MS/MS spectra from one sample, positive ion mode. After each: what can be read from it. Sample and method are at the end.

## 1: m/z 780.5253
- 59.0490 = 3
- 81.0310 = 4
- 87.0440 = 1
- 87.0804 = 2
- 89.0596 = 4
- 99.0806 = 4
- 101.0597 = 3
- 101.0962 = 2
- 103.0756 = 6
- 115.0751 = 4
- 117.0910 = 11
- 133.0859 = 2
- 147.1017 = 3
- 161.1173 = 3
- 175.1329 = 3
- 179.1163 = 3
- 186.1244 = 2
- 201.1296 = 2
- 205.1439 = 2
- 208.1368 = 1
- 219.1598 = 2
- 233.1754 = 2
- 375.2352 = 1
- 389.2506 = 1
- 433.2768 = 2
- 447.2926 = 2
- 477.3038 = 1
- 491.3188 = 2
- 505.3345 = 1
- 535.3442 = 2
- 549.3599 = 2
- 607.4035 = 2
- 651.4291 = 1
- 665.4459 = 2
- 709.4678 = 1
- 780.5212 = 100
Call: Small ions: 89.0596 C4H9O2+, 87.0440 C4H7O2+, 59.0490 C3H7O+. Commonly read as 89.0596 (polyethylene glycol unit), though other structures fit. Formula: undetermined. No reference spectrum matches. Eluted at 50.0 min.

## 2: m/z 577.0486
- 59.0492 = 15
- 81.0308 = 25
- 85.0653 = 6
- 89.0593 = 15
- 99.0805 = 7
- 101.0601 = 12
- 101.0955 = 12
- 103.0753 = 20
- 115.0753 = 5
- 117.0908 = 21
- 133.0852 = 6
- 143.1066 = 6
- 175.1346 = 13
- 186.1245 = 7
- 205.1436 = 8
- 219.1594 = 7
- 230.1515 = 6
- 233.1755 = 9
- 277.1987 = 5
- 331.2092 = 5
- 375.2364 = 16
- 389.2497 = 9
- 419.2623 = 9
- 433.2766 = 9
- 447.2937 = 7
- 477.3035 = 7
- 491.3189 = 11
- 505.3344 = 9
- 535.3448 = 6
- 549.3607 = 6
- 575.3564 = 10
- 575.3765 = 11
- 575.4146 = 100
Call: Small ions: 89.0593 C4H9O2+, 85.0653 C5H9O+, 59.0492 C3H7O+. Formula: undetermined. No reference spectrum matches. Eluted at 50.5 min.

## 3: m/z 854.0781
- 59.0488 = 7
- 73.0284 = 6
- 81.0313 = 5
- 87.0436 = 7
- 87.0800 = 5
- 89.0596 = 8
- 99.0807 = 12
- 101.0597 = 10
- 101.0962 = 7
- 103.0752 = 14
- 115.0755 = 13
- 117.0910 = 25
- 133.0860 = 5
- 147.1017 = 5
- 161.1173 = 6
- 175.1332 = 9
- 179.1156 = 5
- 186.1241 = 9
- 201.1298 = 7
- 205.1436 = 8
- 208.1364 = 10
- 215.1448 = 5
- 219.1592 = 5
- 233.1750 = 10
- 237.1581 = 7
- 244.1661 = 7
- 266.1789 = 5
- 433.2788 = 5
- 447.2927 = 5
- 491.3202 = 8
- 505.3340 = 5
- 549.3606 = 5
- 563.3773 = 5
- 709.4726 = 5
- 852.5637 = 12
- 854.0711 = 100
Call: Small ions: 89.0596 C4H9O2+, 87.0436 C4H7O2+, 59.0488 C3H7O+. Commonly read as 89.0596 (polyethylene glycol unit), though other structures fit. Formula: undetermined. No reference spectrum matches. Eluted at 50.1 min.

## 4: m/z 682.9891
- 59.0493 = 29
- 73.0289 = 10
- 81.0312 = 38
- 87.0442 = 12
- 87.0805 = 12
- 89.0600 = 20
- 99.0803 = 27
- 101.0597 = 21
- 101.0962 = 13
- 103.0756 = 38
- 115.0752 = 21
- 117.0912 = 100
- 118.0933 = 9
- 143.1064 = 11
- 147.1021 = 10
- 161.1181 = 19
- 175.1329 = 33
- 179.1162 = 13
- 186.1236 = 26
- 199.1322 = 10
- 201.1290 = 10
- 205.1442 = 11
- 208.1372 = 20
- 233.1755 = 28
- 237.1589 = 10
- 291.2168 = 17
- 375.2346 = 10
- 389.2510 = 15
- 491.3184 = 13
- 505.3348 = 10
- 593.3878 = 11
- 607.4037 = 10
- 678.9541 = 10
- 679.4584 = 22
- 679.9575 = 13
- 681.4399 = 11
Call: Small ions: 161.1181 C8H17O3+, 89.0600 C4H9O2+, 59.0493 C3H7O+. Commonly read as 89.0600 (polyethylene glycol unit), though other structures fit. Formula: undetermined. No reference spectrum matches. Eluted at 50.6 min.

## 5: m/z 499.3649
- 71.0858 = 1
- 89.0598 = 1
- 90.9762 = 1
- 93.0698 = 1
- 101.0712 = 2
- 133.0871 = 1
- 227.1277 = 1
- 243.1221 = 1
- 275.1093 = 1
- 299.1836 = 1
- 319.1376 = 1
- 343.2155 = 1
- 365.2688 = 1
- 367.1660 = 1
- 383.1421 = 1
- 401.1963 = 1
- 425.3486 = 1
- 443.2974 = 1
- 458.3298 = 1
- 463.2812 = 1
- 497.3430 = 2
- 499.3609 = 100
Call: Mass differences fit C4H8 to 443.2974. Small ions: 101.0712 C4H9N2O+, 89.0598 C4H9O2+, 71.0858 C5H11+. Commonly read as 89.0598 (polyethylene glycol unit), though other structures fit. Formula: undetermined. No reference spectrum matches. Eluted at 50.6 min.

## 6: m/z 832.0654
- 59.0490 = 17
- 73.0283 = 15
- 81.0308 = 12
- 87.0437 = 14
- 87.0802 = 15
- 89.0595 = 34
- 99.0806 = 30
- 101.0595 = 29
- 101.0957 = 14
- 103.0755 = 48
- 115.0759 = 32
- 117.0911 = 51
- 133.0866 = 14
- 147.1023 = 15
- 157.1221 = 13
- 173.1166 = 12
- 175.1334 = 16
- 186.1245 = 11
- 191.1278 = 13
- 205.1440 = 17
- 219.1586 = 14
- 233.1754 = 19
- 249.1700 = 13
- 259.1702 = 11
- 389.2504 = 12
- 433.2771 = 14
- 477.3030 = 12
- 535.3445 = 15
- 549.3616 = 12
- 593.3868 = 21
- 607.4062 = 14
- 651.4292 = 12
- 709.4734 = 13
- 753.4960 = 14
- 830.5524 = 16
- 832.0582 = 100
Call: Small ions: 115.0759 C6H11O2+, 89.0595 C4H9O2+, 59.0490 C3H7O+. Commonly read as 89.0595 (polyethylene glycol unit), though other structures fit. Formula: undetermined. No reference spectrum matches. Eluted at 50.6 min.

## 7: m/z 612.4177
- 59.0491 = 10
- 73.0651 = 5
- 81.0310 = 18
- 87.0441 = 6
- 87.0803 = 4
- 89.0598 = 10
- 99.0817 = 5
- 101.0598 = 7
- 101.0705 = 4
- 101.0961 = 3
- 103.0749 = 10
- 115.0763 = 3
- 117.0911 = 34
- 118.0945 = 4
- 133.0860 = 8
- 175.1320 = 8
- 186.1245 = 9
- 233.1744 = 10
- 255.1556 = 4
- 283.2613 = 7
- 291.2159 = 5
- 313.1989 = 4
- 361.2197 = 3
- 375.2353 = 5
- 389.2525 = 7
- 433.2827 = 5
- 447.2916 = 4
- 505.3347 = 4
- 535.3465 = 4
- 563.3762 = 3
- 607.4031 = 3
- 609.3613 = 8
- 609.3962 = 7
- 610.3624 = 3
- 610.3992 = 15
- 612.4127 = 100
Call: Small ions: 89.0598 C4H9O2+, 87.0441 C4H7O2+, 59.0491 C3H7O+. Commonly read as 89.0598 (polyethylene glycol unit), though other structures fit. Formula: undetermined. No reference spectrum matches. Eluted at 50.5 min.

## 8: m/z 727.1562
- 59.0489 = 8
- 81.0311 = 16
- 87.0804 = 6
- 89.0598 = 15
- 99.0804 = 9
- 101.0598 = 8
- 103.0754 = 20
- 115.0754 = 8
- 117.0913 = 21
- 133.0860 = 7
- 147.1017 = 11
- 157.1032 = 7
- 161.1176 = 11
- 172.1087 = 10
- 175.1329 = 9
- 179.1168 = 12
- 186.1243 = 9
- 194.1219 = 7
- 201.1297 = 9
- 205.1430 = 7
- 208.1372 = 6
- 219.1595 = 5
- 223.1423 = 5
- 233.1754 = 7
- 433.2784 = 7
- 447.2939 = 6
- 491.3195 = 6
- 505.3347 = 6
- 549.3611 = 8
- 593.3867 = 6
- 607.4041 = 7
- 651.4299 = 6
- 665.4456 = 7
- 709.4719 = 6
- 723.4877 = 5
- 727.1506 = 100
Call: Small ions: 89.0598 C4H9O2+, 59.0489 C3H7O+. Commonly read as 89.0598 (polyethylene glycol unit), though other structures fit. Formula: undetermined. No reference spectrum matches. Eluted at 50.2 min.

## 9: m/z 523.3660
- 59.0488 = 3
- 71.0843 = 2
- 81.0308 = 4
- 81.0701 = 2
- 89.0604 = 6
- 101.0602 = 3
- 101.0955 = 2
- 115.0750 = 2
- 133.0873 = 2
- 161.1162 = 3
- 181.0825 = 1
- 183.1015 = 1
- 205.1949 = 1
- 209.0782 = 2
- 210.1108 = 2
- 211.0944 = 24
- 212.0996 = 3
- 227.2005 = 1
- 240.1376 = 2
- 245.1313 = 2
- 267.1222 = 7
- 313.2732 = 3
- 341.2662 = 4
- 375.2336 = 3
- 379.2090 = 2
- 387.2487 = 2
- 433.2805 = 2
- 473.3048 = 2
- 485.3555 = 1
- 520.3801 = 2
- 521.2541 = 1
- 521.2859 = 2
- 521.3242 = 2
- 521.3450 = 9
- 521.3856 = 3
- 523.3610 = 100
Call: Small ions: 89.0604 C4H9O2+, 81.0701 C6H9+, 59.0488 C3H7O+. Commonly read as 89.0604 (polyethylene glycol unit), though other structures fit. Formula: undetermined. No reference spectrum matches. Eluted at 50.3 min.

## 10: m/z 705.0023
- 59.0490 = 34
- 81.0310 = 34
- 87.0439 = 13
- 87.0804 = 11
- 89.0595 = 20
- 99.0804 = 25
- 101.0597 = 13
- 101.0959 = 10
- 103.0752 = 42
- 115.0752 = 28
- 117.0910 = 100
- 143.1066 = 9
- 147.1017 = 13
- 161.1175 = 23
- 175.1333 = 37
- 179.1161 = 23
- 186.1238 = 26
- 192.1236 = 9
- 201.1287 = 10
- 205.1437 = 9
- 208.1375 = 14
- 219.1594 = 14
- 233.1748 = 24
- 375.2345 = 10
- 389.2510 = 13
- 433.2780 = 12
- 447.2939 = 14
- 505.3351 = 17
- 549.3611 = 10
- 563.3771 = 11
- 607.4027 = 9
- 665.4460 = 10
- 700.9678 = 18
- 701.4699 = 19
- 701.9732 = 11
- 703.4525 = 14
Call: Small ions: 89.0595 C4H9O2+, 87.0439 C4H7O2+, 59.0490 C3H7O+. Commonly read as 89.0595 (polyethylene glycol unit), though other structures fit. Formula: undetermined. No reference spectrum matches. Eluted at 50.0 min.

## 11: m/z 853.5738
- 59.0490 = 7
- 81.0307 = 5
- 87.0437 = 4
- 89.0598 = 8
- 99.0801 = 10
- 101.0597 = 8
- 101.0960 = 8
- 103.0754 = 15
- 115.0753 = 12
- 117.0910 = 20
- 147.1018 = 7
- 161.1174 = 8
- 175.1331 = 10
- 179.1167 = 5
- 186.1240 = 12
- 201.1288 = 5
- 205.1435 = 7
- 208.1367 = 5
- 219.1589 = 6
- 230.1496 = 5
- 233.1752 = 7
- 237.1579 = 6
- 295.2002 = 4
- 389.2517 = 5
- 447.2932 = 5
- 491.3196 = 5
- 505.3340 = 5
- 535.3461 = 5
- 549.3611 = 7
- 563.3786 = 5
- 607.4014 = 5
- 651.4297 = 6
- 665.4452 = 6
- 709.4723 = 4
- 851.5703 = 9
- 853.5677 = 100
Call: Small ions: 89.0598 C4H9O2+, 87.0437 C4H7O2+, 59.0490 C3H7O+. Commonly read as 89.0598 (polyethylene glycol unit), though other structures fit. Formula: undetermined. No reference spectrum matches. Eluted at 50.0 min.

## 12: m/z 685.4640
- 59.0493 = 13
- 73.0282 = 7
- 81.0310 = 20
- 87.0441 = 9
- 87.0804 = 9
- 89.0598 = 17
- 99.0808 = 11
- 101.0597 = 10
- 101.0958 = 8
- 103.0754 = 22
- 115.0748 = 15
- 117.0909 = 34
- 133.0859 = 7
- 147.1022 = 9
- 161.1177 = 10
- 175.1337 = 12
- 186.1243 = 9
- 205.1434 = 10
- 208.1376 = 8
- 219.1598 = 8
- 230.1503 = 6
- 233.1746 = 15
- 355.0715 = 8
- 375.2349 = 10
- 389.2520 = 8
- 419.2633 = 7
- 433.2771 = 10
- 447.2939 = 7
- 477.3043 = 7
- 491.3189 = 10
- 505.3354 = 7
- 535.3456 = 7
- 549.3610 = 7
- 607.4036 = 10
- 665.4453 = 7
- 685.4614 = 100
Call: Small ions: 147.1022 C7H15O3+, 89.0598 C4H9O2+, 59.0493 C3H7O+. Commonly read as 89.0598 (polyethylene glycol unit), though other structures fit. Formula: undetermined. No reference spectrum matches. Eluted at 50.3 min.

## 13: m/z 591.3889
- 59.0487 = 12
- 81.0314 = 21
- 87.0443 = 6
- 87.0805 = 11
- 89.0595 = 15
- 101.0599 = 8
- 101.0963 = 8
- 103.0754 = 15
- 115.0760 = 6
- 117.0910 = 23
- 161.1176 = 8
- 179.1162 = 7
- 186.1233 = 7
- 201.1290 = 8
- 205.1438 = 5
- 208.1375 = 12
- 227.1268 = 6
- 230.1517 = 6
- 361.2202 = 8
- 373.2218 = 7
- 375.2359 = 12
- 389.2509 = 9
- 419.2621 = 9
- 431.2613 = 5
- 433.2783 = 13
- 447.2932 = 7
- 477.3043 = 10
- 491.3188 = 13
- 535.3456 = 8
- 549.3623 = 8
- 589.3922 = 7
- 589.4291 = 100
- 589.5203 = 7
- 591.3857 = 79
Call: Small ions: 115.0760 C6H11O2+, 89.0595 C4H9O2+, 59.0487 C3H7O+. Commonly read as 89.0595 (polyethylene glycol unit), though other structures fit. Formula: undetermined. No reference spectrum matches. Eluted at 50.3 min.

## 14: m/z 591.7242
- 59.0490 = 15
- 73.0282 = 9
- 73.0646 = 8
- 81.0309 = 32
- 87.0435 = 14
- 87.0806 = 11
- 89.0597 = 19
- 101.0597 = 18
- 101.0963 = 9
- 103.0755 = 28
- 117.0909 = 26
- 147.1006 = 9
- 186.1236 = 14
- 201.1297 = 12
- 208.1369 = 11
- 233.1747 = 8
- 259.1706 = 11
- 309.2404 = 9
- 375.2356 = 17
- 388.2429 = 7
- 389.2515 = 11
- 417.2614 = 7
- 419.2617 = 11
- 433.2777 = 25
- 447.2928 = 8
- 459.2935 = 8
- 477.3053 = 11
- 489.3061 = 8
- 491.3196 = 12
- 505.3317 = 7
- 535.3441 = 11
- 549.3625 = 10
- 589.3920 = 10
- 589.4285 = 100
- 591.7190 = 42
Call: Small ions: 89.0597 C4H9O2+, 87.0435 C4H7O2+, 59.0490 C3H7O+. Commonly read as 89.0597 (polyethylene glycol unit), though other structures fit. Formula: undetermined. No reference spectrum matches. Eluted at 50.2 min.

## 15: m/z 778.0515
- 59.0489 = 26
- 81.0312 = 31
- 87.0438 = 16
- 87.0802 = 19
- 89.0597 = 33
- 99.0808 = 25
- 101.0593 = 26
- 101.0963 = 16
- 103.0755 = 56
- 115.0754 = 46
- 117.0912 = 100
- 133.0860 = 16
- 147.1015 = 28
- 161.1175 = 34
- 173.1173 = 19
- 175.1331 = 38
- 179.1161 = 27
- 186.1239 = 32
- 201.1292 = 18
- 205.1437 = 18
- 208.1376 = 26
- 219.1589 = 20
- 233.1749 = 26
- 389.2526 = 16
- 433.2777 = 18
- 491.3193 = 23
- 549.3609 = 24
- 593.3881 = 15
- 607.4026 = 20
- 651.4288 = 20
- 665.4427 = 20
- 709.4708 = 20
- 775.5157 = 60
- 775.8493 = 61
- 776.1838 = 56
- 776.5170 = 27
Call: Small ions: 89.0597 C4H9O2+, 87.0438 C4H7O2+, 59.0489 C3H7O+. Commonly read as 89.0597 (polyethylene glycol unit), though other structures fit. Formula: undetermined. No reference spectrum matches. Eluted at 50.1 min.

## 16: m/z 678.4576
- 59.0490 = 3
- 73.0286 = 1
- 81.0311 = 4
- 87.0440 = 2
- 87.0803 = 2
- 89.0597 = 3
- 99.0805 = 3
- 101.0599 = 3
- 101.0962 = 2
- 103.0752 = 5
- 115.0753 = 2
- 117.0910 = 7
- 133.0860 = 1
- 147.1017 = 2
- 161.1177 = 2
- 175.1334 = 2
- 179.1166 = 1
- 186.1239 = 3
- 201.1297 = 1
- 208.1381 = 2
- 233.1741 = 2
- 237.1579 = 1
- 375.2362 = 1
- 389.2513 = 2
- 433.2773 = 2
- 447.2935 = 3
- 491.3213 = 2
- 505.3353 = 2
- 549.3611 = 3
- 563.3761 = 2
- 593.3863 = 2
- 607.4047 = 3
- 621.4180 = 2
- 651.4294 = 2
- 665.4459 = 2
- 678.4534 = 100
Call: Small ions: 89.0597 C4H9O2+, 87.0440 C4H7O2+, 59.0490 C3H7O+. Commonly read as 89.0597 (polyethylene glycol unit), though other structures fit. Formula: undetermined. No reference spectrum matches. Eluted at 50.2 min.

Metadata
Organism: Nocardia
Instrument: maXis
Preparation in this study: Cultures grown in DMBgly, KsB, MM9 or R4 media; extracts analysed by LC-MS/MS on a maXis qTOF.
This injection: medium: MM9; strain: IFM0406
Title: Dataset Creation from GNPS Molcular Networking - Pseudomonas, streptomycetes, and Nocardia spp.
Tags: paired omics, Pseudomonas, Nocardia, Streptomycetes
Accession: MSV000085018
